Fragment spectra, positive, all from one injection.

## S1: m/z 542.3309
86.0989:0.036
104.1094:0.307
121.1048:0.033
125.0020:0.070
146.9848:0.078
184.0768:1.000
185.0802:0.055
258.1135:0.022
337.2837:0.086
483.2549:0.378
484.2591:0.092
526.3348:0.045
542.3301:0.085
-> Ion formula probably C28H49NO7P+. The call may need more than this one scan. Observed at 6.4 min.
Fragment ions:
  542.3301 precursor
  483.2549 C25H40O7P+ loss of C3H9N
  337.2837 C18H42O3P+
  184.0768 C12H10NO+
  146.9848 C4H4O4P+
  125.0020 C2H6O4P+

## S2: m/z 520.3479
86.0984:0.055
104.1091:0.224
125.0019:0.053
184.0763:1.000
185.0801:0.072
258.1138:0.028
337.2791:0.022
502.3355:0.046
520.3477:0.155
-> Ion C26H51NO7P+, likely [M+H]+ of C26H50NO7P; structure open. Likely class: Glycerophospholipids. Observed at 6.4 min.
Fragment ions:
  502.3355 C26H49NO6P+ loss of H2O
  184.0763 C12H10NO+
  125.0019 C2H6O4P+
  104.1091 C5H14NO+
  86.0984 C5H12N+

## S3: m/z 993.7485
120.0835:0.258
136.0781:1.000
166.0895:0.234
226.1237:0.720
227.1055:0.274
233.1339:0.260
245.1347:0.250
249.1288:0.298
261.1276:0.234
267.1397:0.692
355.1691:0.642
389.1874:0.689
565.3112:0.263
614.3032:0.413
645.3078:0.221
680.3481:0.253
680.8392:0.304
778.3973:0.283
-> Unassigned. Observed at 4.3 min.

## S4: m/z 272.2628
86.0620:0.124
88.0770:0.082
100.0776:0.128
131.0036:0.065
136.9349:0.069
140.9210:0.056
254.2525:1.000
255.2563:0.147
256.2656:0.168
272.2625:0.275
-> Precursor loses H2O to 254.2525. Small ions: 100.0776 C5H10NO+, 88.0770 C4H10NO+, 86.0620 C4H8NO+. Observed at 5.4 min.

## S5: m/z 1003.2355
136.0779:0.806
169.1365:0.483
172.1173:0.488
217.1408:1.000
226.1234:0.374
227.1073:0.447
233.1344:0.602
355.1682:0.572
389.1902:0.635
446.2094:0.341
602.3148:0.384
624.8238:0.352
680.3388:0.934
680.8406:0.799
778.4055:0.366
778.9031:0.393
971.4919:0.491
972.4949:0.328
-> No annotation. Observed at 4.2 min.

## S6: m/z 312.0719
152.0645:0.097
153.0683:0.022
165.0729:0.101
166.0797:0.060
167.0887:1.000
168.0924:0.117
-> Ion formula probably C15H15NNaO3S+. Observed at 4.6 min.

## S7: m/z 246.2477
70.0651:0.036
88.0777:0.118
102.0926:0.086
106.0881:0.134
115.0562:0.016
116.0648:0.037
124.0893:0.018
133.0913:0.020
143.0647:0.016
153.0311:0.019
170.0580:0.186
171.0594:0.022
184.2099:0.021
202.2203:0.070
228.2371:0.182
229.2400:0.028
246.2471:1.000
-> Precursor loses H2O to 228.2371. Small ions: 88.0777 C4H10NO+. Observed at 4.7 min.

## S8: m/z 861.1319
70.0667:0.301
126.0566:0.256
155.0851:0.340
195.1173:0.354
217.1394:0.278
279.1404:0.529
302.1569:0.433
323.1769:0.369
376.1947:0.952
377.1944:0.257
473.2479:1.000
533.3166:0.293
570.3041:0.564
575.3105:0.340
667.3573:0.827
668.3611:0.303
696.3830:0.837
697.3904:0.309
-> Small ions: 70.0667 C4H8N+. Observed at 4.5 min.

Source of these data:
Organism: Homo sapiens
Instrument: maXis
Extract: methanol
Material: saliva
Time: time point 8
Treatment: before tooth brushing
Title: SEED - Saliva Metabolomics
Accession: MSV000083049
